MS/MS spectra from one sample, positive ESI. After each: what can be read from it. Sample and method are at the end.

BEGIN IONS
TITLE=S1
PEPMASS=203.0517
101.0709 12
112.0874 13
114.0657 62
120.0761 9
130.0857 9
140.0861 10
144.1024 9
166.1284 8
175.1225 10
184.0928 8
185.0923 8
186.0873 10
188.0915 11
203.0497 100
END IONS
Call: Unassigned. Elutes at 17 s.

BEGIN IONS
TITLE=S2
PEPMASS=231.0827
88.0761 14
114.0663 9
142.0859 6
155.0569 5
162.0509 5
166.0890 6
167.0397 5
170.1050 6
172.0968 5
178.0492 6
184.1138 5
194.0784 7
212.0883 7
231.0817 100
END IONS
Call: Best ion formula, uncertain: C8H16NaO6+. This ion alone may not settle the call. Elutes at 21 s.

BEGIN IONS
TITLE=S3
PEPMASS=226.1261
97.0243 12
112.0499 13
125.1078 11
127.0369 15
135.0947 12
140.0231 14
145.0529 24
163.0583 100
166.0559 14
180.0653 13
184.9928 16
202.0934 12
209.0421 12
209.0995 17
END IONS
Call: Neutral losses: NH3 to 209.0995. Elutes at 23 s.

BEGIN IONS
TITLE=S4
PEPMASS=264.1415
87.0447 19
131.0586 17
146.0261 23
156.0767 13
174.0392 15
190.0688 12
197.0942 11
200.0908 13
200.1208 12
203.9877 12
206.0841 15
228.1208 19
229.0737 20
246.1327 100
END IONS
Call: Best ion formula, uncertain: C11H22NO6+. A better scan would help confirm this. Elutes at 23 s.

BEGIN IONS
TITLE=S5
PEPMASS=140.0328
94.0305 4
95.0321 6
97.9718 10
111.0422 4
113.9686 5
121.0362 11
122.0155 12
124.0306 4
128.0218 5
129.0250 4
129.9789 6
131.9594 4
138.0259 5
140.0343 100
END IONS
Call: Best ion formula, uncertain: C6H6NO3+. A better scan would help confirm this. Elutes at 23 s.

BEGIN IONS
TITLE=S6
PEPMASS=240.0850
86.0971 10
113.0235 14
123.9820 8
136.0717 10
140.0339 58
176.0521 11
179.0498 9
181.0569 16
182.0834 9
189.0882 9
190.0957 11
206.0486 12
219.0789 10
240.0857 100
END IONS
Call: Best ion formula, uncertain: C11H14NO5+. A better scan would help confirm this. Elutes at 34 s.

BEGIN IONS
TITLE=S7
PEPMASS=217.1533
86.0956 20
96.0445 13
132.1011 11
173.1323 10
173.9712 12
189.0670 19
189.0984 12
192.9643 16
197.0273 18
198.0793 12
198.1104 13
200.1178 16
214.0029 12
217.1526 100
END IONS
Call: Best ion formula, uncertain: C10H21N2O3+. A better scan would help confirm this. Elutes at 43 s.

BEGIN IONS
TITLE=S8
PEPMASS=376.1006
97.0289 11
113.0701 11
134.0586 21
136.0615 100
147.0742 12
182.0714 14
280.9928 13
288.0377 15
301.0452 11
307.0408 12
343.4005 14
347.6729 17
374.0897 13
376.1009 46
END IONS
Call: Best ion formula, uncertain: C12H19N5O7P+. (p = 0.58). Elutes at 55 s.
Candidates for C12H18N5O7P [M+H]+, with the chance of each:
  CCOP(=O)(O)OCC1OC(n2cnc3c(N)ncnc32)C(O)C1O: 20%
  COP(=O)(OC)OCC1OC(n2cnc3c(N)ncnc32)C(O)C1O: 5%
  COP(=O)(COC1(n2cnc3c(N)ncnc32)OCC(O)C1O)OC: 3%
  not listed: 72%
Peak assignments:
  m/z 376.1009 precursor
  m/z 307.0408 C8H12N4O7P+ loss of C4H7N
  m/z 288.0377 C9H11N3O6P+ loss of C3H8N2O
  m/z 136.0615 C5H6N5+
  m/z 113.0701 C5H9N2O+
  m/z 97.0289 C5H5O2+

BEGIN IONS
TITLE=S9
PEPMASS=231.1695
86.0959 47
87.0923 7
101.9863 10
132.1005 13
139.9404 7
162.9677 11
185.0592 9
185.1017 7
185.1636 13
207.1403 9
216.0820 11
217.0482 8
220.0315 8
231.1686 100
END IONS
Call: C11H23N2O3+; most likely C11H22N2O3 as [M+H]+. No structure assigned. Elutes at 81 s.

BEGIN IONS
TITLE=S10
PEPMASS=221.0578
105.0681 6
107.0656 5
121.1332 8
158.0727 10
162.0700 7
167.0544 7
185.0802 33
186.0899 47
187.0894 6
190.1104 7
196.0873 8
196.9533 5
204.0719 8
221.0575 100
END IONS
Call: C10H10ClN4+; most likely C10H9ClN4 as [M+H]+. No structure assigned. A better scan would help confirm this. (p = 0.91). Elutes at 91 s.
Peak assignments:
  m/z 221.0575 precursor
  m/z 186.0899 C10H10N4+•
  m/z 185.0802 C10H9N4+ loss of HCl

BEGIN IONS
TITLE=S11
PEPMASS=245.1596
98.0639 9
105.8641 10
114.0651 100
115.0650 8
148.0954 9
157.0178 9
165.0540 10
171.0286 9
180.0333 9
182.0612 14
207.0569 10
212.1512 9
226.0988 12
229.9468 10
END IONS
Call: Low-mass fragments fit 148.0954 C6H14NO3+, 114.0651 C4H8N3O+. Elutes at 100 s.

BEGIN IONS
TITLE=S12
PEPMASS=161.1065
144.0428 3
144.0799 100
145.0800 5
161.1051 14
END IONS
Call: C10H13N2+; most likely C10H12N2 as [M+H]+. No structure assigned. Class: Indoles and derivatives. A better scan would help confirm this. (p = 0.90). Elutes at 100 s.
Candidates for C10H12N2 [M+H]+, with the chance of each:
  Tryptamine, NCCc1c[nH]c2ccccc12: 18%
  not listed: 82%
Peak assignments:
  m/z 161.1051 precursor
  m/z 144.0799 C10H10N+ loss of NH3

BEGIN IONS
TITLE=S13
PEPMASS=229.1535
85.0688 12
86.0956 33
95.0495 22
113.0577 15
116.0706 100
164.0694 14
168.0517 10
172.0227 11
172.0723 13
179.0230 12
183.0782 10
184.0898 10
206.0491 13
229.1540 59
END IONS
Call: C11H21N2O3+; most likely C11H20N2O3 as [M+H]+. No structure assigned. (p = 0.84). Elutes at 100 s.
Candidates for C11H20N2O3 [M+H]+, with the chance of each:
  H-Ile-Pro-OH, CCC(C)C(N)C(=O)N1CCCC1C(=O)O: 10%
  not listed: 90%
Peak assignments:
  m/z 229.1540 precursor
  m/z 116.0706 C5H10NO2+
  m/z 95.0495 C6H7O+
  m/z 86.0956 C5H12N+

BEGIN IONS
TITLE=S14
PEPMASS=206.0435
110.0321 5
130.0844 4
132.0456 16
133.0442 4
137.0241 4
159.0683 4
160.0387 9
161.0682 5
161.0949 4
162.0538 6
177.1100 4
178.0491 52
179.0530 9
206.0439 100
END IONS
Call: C10H8NO4+; most likely C10H7NO4 as [M+H]+. No structure assigned. (p = 0.89). Elutes at 101 s.
Candidates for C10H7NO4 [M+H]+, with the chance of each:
  xanthurenic acid, O=C(O)c1cc(O)c2cccc(O)c2n1: 34%
  6-hydroxykynurenic acid, O=C(O)c1cc(=O)c2cc(O)ccc2[nH]1: 7%
  6,7-dihydroxyquinoline-3-carboxylic acid, O=C(O)c1cnc2cc(O)c(O)cc2c1: 4%
  not listed: 55%
Peak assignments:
  m/z 206.0439 precursor
  m/z 178.0491 C9H8NO3+ loss of CO
  m/z 162.0538 C9H8NO2+ loss of CO2
  m/z 160.0387 C9H6NO2+ loss of CH2O2

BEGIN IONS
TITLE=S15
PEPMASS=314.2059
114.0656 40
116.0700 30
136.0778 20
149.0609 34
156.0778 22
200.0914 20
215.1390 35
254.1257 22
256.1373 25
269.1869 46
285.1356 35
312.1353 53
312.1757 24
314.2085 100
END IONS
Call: Low-mass fragments fit 116.0700 C5H10NO2+. Elutes at 104 s.

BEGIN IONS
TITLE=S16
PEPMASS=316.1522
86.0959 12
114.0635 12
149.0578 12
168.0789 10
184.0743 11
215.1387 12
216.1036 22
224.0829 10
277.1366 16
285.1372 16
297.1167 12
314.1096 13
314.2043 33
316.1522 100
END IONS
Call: Low-mass fragments fit 86.0959 C5H12N+. Elutes at 105 s.

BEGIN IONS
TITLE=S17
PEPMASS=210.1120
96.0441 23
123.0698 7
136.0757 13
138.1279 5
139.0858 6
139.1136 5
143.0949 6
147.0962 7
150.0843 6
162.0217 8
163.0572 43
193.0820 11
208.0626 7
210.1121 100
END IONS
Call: C11H16NO3+; most likely C11H15NO3 as [M+H]+. No structure assigned. Elutes at 105 s.

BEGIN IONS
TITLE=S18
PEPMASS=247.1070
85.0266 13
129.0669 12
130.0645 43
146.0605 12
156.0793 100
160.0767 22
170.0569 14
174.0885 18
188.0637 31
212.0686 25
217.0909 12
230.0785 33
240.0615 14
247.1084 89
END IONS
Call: Neutral losses: H2O + NH3 to 212.0686. Low-mass fragments fit 156.0793 C11H10N+, 130.0645 C9H8N+. Elutes at 106 s.

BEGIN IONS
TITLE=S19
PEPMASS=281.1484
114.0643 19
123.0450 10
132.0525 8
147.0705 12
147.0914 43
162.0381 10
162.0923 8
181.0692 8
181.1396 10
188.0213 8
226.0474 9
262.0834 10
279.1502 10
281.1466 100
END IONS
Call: No annotation. Elutes at 107 s.

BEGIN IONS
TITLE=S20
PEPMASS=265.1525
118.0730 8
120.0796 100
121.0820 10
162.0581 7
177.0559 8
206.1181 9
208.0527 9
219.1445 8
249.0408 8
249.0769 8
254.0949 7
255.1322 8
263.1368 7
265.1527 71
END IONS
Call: Best ion formula, uncertain: C14H21N2O3+. A better scan would help confirm this. (p = 0.78). Elutes at 108 s.
Peak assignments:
  m/z 265.1527 precursor
  m/z 120.0796 C8H10N+

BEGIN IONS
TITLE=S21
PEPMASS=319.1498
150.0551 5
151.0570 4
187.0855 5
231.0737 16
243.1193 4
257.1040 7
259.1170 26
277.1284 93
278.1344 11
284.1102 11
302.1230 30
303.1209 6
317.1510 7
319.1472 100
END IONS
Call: Ranked ion formulas (unconfirmed): C13H23N2O7+, score 0.56. Under C13H23N2O7+: peaks explained: 302.1230 C13H20NO7+, 284.1102 C13H18NO6+, 277.1284 C12H21O7+, 259.1170 C12H19O6+, 187.0855 C11H11N2O+, 150.0551 C8H8NO2+. Neutral losses: NH3 to 302.1230. Elutes at 110 s.

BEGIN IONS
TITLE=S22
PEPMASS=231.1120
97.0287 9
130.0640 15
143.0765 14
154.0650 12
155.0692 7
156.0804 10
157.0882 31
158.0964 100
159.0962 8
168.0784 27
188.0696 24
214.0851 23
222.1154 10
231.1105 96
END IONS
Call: C13H15N2O2+; most likely C13H14N2O2 as [M+H]+. No structure assigned. (p = 0.82). Elutes at 113 s.
Candidates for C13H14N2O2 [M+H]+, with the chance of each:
  Tetrahydroharman-3-carboxylic acid, CC1NC(C(=O)O)Cc2c1[nH]c1ccccc21: 21%
  CC1Cc2c([nH]c3ccccc23)C(C(=O)O)N1: 3%
  not listed: 76%
Peak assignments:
  m/z 231.1105 precursor
  m/z 214.0851 C13H12NO2+ loss of NH3
  m/z 188.0696 C11H10NO2+ loss of C2H5N
  m/z 158.0964 C11H12N+ loss of C2H3NO2
  m/z 157.0882 C11H11N+•
  m/z 156.0804 C11H10N+ loss of C2H5NO2
  m/z 154.0650 C11H8N+ loss of C2H7NO2
  m/z 130.0640 C9H8N+
  m/z 97.0287 C5H5O2+

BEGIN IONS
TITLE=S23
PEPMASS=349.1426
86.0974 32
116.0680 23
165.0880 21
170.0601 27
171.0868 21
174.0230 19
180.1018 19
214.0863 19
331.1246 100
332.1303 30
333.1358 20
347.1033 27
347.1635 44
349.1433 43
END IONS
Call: Not annotated. Elutes at 114 s.

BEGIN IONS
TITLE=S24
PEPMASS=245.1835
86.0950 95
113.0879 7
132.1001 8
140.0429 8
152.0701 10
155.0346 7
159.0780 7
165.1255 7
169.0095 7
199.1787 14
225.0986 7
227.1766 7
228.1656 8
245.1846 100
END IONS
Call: C12H25N2O3+; most likely C12H24N2O3 as [M+H]+. No structure assigned. Class: Carboxylic acids and derivatives. A better scan would help confirm this. (p = 0.82). Elutes at 115 s.
Candidates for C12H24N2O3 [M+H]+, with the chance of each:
  Leucylleucine, CC(C)CC(N)C(=O)NC(CC(C)C)C(=O)O: 15%
  H-Leu-Ile-OH, CCC(C)C(NC(=O)C(N)CC(C)C)C(=O)O: 8%
  not listed: 77%
Peak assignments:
  m/z 245.1846 precursor
  m/z 199.1787 C11H23N2O+ loss of CH2O2
  m/z 165.1255 C11H17O+ loss of CH8N2O2
  m/z 86.0950 C5H12N+

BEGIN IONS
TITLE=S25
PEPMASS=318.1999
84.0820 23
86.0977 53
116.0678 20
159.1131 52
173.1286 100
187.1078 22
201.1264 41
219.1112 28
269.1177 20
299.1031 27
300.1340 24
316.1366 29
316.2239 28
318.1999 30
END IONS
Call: Best ion formula, uncertain: C14H28N3O5+. A better scan would help confirm this. Elutes at 115 s.

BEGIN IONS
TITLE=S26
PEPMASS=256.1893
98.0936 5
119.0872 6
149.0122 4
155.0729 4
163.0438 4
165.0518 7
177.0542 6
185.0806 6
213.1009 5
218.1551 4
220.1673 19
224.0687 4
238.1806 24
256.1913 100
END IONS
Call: Ion formula C14H26NO3+; adduct and structure open. Elutes at 116 s.

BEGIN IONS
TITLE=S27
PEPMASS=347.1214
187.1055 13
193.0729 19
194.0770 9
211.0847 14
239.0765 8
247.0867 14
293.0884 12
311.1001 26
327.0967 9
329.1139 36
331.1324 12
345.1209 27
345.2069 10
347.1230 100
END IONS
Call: Best ion formula, uncertain: C17H19N2O6+. A better scan would help confirm this. Elutes at 117 s.

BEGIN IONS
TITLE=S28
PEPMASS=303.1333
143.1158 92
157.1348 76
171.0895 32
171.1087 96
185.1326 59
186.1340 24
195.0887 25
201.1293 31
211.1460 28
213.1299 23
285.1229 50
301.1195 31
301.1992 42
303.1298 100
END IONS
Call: Neutral losses: H2O to 285.1229. Elutes at 117 s.

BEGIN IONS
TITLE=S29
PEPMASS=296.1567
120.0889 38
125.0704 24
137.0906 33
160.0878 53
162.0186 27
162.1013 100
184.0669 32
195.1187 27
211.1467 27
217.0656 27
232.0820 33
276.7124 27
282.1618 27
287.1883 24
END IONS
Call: No annotation. Elutes at 118 s.

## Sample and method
Source: Mus musculus
Acquired on: maXis
Preparation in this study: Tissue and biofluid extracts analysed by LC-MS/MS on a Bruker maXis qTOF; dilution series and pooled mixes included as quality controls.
Sample: material: feces
Study: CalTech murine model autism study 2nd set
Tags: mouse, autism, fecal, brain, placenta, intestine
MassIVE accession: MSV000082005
